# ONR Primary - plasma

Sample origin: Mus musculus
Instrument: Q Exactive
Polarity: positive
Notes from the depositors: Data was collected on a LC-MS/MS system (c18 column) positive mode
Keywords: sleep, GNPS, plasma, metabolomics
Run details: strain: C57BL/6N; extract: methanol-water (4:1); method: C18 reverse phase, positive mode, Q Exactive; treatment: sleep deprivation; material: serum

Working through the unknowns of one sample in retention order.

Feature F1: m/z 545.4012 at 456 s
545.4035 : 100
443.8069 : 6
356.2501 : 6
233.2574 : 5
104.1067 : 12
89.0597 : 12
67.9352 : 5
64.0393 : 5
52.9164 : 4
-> Ion formula C28H58NaO8+; adduct and structure open. This ion alone may not settle the call.

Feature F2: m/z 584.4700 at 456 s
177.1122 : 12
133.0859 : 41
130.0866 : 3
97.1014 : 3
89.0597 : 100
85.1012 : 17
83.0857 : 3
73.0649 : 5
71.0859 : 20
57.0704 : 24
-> [M+NH4]+ of C30H62O9; a weak lead is CCCCCCCCCCCCCCOCCOCCOCCOCCOCCOCCOCCOCCO or something close to it. Likely class: Organooxygen compounds. Estimated probability 0.60.
Structure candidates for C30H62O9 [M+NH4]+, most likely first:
- CCCCCCCCCCCCCCOCCOCCOCCOCCOCCOCCOCCOCCO (0.60)
- other (0.40)
Assigned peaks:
- m/z 57.0704 C4H9+
- m/z 71.0859 C5H11+
- m/z 73.0649 C4H9O+
- m/z 85.1012 C6H13+
- m/z 89.0597 C4H9O2+
- m/z 133.0859 C6H13O3+
- m/z 177.1122 C8H17O4+

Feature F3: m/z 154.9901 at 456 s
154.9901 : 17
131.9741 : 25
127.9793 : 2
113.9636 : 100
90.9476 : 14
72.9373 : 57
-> Likely inorganic or metal-containing ion. Estimated probability 0.80.

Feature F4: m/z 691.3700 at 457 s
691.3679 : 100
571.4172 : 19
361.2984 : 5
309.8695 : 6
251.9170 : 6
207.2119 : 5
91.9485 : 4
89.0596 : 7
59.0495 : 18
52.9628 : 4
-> By mass alone: 89.0596 C4H9O2+, 59.0495 C3H7O+.

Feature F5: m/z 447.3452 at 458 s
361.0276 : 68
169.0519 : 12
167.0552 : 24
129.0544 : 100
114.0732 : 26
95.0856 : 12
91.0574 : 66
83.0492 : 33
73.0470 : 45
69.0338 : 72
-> By mass alone: 129.0544 C6H9O3+, 95.0856 C7H11+, 83.0492 C5H7O+, 69.0338 C4H5O+.

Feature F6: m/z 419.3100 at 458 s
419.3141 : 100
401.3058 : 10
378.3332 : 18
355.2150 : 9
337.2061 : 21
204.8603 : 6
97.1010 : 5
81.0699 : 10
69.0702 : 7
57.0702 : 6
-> By mass alone: 97.1010 C7H13+, 81.0699 C6H9+, 69.0702 C5H9+, 57.0702 C4H9+.

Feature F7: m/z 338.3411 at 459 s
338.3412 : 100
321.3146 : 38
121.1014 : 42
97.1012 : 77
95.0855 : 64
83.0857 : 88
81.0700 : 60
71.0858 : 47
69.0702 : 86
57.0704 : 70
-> Ion C22H44NO+, likely [M+H]+ of C22H43NO; structure open. Likely class: Fatty Acyls. Estimated probability 0.94.
Assigned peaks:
- m/z 57.0704 C4H9+
- m/z 69.0702 C5H9+
- m/z 71.0858 C5H11+
- m/z 81.0700 C6H9+
- m/z 83.0857 C6H11+
- m/z 95.0855 C7H11+
- m/z 97.1012 C7H13+
- m/z 121.1014 C9H13+
- m/z 321.3146 C22H41O+
- m/z 338.3412 C22H44NO+ (precursor)

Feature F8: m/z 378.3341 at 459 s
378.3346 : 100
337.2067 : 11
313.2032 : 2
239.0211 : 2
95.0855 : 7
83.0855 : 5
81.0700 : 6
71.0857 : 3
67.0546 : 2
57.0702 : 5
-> By mass alone: 95.0855 C7H11+, 83.0855 C6H11+, 81.0700 C6H9+, 71.0857 C5H11+, 67.0546 C5H7+, 57.0702 C4H9+.

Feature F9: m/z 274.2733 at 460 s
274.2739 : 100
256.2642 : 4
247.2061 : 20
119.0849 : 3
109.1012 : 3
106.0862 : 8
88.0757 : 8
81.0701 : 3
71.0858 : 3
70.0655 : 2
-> Ion formula C16H36NO2+; adduct and structure open. Estimated probability 0.97.
Structure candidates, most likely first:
- Palmitic acid, CCCCCCCCCCCCCCCC(=O)O as [M+NH4]+ (0.30)
- Lauryldiethanolamine, CCCCCCCCCCCCN(CCO)CCO as [M+H]+ (0.12)
- Methyl pentadecanoate, CCCCCCCCCCCCCCC(=O)OC as [M+NH4]+ (0.03)
- other (0.55)
Assigned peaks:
- m/z 70.0655 C4H8N+
- m/z 71.0858 C5H11+
- m/z 81.0701 C6H9+
- m/z 88.0757 C4H10NO+
- m/z 106.0862 C4H12NO2+
- m/z 109.1012 C8H13+
- m/z 256.2642 C16H34NO+
- m/z 274.2739 C16H36NO2+ (precursor)

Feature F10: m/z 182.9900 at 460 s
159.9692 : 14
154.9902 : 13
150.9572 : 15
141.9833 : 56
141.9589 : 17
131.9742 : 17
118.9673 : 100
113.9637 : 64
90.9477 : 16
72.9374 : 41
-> Likely inorganic or metal-containing ion. Estimated probability 0.80.

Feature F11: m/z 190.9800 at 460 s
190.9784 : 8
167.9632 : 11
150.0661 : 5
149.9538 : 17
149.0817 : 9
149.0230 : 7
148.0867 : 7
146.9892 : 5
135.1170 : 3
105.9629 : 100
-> Likely inorganic or metal-containing ion. A better scan would help confirm this. Estimated probability 0.78.

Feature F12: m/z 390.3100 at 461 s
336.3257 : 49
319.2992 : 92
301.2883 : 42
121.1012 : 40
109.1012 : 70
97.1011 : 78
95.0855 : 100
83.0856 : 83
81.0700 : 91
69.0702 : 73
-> By mass alone: 121.1012 C9H13+, 109.1012 C8H13+, 97.1011 C7H13+, 95.0855 C7H11+, 83.0856 C6H11+, 81.0700 C6H9+, 69.0702 C5H9+.

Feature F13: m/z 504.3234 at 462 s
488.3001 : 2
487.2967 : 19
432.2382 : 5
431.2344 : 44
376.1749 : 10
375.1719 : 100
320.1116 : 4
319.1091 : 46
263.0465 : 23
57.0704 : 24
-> [M+NH4]+ of C29H43O4P; best candidate, uncertain: CC(C)(C)c1cc2c(c(C(C)(C)C)c1)OP(=O)(O)Oc1c(cc(C(C)(C)C)cc1C(C)(C)C)C2. Estimated probability 0.62.
Structure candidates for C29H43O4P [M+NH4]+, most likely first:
- CC(C)(C)c1cc2c(c(C(C)(C)C)c1)OP(=O)(O)Oc1c(cc(C(C)(C)C)cc1C(C)(C)C)C2 (0.62)
- other (0.38)
Assigned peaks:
- m/z 57.0704 C4H9+
- m/z 263.0465 C13H12O4P+
- m/z 319.1091 C17H20O4P+
- m/z 375.1719 C21H28O4P+
- m/z 431.2344 C25H36O4P+
- m/z 487.2967 C29H44O4P+

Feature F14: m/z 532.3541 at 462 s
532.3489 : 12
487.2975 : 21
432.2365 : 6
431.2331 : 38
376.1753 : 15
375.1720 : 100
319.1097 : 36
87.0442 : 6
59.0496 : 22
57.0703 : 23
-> Precursor loses C2H7N to 487.2975. Formula candidates: C31H51NO4P+ 0.77. Top candidate: [M+H]+ of C31H50NO4P. Assuming C31H51NO4P+: main product ions: 487.2975 C29H44O4P+, 431.2331 C25H36O4P+, 375.1720 C21H28O4P+, 319.1097 C17H20O4P+, 59.0496 C3H7O+, 57.0703 C4H9+.

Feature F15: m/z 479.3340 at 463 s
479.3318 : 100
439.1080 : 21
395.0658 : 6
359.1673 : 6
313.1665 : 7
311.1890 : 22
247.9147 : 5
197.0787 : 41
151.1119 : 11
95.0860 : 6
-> Ion formula probably C26H48NaO6+.

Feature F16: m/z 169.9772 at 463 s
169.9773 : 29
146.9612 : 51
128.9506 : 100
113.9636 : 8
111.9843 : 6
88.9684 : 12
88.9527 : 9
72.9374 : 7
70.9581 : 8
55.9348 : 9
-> Likely inorganic or metal-containing ion. Estimated probability 0.80.

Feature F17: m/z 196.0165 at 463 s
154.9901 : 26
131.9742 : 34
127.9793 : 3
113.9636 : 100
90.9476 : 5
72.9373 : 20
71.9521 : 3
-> Likely inorganic or metal-containing ion. Estimated probability 0.80.

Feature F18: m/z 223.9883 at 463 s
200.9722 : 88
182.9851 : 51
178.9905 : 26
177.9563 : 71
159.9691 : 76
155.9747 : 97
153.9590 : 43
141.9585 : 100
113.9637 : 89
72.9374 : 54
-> Likely inorganic or metal-containing ion. Estimated probability 0.80.

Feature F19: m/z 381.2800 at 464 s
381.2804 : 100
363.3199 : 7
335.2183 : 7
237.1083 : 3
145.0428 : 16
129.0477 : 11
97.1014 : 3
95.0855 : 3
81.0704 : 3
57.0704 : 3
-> By mass alone: 97.1014 C7H13+, 95.0855 C7H11+, 81.0704 C6H9+, 57.0704 C4H9+.

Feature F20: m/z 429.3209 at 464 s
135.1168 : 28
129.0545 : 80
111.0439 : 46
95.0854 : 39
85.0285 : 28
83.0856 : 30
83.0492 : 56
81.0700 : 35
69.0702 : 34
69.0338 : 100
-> [M+H]+ of C24H44O6; a weak lead is Sorbitan monooleate, CCCCCCCCC=CCCCCCCCC(=O)OCC(O)C1OCC(O)C1O or something close to it. Likely class: Fatty Acyls. Estimated probability 0.52.
Structure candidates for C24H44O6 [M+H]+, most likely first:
- Sorbitan monooleate, CCCCCCCCC=CCCCCCCCC(=O)OCC(O)C1OCC(O)C1O (0.50)
- CCCCCCCCC=CCCCCCCCC(=O)OC(CO)C1OCC(O)C1O (0.05)
- other (0.45)
Assigned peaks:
- m/z 69.0338 C4H5O+
- m/z 69.0702 C5H9+
- m/z 81.0700 C6H9+
- m/z 83.0492 C5H7O+
- m/z 83.0856 C6H11+
- m/z 85.0285 C4H5O2+
- m/z 95.0854 C7H11+
- m/z 111.0439 C6H7O2+
- m/z 129.0545 C6H9O3+
- m/z 135.1168 C10H15+

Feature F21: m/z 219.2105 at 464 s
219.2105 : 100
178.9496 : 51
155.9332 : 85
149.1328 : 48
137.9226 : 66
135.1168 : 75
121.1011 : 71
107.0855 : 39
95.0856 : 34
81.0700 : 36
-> Ion formula C16H27+; adduct and structure open. Estimated probability 0.99.
Assigned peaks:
- m/z 81.0700 C6H9+
- m/z 95.0856 C7H11+
- m/z 107.0855 C8H11+
- m/z 121.1011 C9H13+
- m/z 135.1168 C10H15+
- m/z 149.1328 C11H17+
- m/z 219.2105 C16H27+ (precursor)

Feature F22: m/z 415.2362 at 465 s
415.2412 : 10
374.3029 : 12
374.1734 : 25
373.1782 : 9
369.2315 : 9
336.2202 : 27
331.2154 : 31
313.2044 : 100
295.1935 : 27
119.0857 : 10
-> By mass alone: 119.0857 C9H11+. Formula candidates: C19H35N4O4S+ 0.14.

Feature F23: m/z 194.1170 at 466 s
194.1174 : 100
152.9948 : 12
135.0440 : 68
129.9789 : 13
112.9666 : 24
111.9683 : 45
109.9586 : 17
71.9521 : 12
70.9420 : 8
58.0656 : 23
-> Ion C11H16NO2+, likely [M]+ of C11H16NO2; structure open.

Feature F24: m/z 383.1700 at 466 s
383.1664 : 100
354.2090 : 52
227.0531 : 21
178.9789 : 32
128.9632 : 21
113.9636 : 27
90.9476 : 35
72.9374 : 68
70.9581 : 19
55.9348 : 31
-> Probably not a sample metabolite as such: iron adduct ion, FeC13H33N3O6+. A better scan would help confirm this. Estimated probability 0.81.

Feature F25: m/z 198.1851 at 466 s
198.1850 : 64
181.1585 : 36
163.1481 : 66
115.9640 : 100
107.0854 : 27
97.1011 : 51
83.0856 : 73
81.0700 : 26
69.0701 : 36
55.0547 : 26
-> Ion formula C12H24NO+; adduct and structure open. Estimated probability 0.99.
Assigned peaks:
- m/z 55.0547 C4H7+
- m/z 69.0701 C5H9+
- m/z 81.0700 C6H9+
- m/z 83.0856 C6H11+
- m/z 97.1011 C7H13+
- m/z 107.0854 C8H11+
- m/z 163.1481 C12H19+
- m/z 181.1585 C12H21O+
- m/z 198.1850 C12H24NO+ (precursor)

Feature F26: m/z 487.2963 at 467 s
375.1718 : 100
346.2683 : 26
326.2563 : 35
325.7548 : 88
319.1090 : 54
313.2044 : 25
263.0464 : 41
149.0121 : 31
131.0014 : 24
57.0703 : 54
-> Ion C29H44O4P+, likely [M+H]+ of C29H43O4P; structure open. Estimated probability 0.80.
Structure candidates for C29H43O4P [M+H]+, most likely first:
- CC(C)(C)c1cc2c(c(C(C)(C)C)c1)OP(=O)(O)Oc1c(cc(C(C)(C)C)cc1C(C)(C)C)C2 (0.44)
- other (0.56)
Assigned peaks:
- m/z 57.0703 C4H9+
- m/z 263.0464 C13H12O4P+
- m/z 319.1090 C17H20O4P+
- m/z 375.1718 C21H28O4P+

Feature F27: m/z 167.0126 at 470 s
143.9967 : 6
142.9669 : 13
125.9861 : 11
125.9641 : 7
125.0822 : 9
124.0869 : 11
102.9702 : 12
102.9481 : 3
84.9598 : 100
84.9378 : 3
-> Likely inorganic or metal-containing ion. Estimated probability 0.80.

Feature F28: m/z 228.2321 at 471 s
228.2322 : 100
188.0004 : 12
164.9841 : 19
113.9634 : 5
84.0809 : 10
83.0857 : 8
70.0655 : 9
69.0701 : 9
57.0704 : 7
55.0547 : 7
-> Ion C14H30NO+, likely [M+H]+ of C14H29NO; structure open. Estimated probability 0.73.
Structure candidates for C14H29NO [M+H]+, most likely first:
- N-tetradecylidenehydroxylamine, CCCCCCCCCCCCCC=NO (0.12)
- other (0.88)
Assigned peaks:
- m/z 55.0547 C4H7+
- m/z 57.0704 C4H9+
- m/z 69.0701 C5H9+
- m/z 70.0655 C4H8N+
- m/z 83.0857 C6H11+
- m/z 84.0809 C5H10N+
- m/z 228.2322 C14H30NO+ (precursor)

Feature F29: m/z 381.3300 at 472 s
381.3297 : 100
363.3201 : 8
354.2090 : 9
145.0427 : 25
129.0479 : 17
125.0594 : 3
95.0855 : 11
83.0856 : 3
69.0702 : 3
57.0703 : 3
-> Precursor loses H2O to 363.3201. By mass alone: 125.0594 C7H9O2+, 95.0855 C7H11+, 83.0856 C6H11+, 69.0702 C5H9+, 57.0703 C4H9+.

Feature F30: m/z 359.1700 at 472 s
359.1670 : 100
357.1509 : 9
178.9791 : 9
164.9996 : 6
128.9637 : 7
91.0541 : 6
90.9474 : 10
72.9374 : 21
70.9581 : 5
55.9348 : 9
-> Probably not a sample metabolite as such: iron adduct ion, FeC17H35O2S+. Estimated probability 0.81.

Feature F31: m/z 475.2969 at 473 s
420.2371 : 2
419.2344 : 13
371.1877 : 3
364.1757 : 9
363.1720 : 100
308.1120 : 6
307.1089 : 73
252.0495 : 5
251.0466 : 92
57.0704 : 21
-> Ion C28H44O4P+, likely [M+H]+ of C28H43O4P; structure open. Likely class: Organic phosphoric acids and derivatives. Estimated probability 0.90.
Structure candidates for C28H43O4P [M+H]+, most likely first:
- bis(2,4-ditert-butylphenyl) hydrogen phosphate, CC(C)(C)c1ccc(OP(=O)(O)Oc2ccc(C(C)(C)C)cc2C(C)(C)C)c(C(C)(C)C)c1 (0.30)
- bis(2,6-ditert-butylphenyl) hydrogen phosphate, CC(C)(C)c1cccc(C(C)(C)C)c1OP(=O)(O)Oc1c(C(C)(C)C)cccc1C(C)(C)C (0.07)
- CC(C)(C)CC(C)(C)c1ccc(OP(=O)(O)Oc2ccc(C(C)(C)CC(C)(C)C)cc2)cc1 (0.04)
- bis(3,5-ditert-butylphenyl) hydrogen phosphate, CC(C)(C)c1cc(OP(=O)(O)Oc2cc(C(C)(C)C)cc(C(C)(C)C)c2)cc(C(C)(C)C)c1 (0.03)
- other (0.56)
Assigned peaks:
- m/z 57.0704 C4H9+
- m/z 251.0466 C12H12O4P+
- m/z 307.1089 C16H20O4P+
- m/z 363.1720 C20H28O4P+
- m/z 419.2344 C24H36O4P+

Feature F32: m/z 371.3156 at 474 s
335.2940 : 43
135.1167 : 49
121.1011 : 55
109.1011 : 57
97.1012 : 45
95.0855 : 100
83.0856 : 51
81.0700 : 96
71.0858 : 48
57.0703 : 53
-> Likely Docosanedioate, O=C(O)CCCCCCCCCCCCCCCCCCCCC(=O)O or a close isomer (C22H42O4, [M+H]+). Likely class: Fatty Acyls. Estimated probability 0.70.
Structure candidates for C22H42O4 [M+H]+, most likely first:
- Docosanedioate, O=C(O)CCCCCCCCCCCCCCCCCCCCC(=O)O (0.70)
- other (0.30)
Assigned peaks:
- m/z 57.0703 C4H9+
- m/z 71.0858 C5H11+
- m/z 81.0700 C6H9+
- m/z 83.0856 C6H11+
- m/z 95.0855 C7H11+
- m/z 97.1012 C7H13+
- m/z 109.1011 C8H13+
- m/z 121.1011 C9H13+
- m/z 135.1167 C10H15+
- m/z 335.2940 C22H39O2+

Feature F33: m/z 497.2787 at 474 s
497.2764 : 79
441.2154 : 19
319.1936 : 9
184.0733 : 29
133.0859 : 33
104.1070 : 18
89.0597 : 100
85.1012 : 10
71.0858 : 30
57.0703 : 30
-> Ion formula C28H43NaO4P+; adduct and structure open. This ion alone may not settle the call.

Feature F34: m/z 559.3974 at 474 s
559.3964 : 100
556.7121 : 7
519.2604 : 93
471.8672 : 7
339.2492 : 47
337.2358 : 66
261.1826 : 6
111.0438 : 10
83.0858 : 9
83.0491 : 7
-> By mass alone: 111.0438 C6H7O2+, 83.0858 C6H11+, 83.0491 C5H7O+.
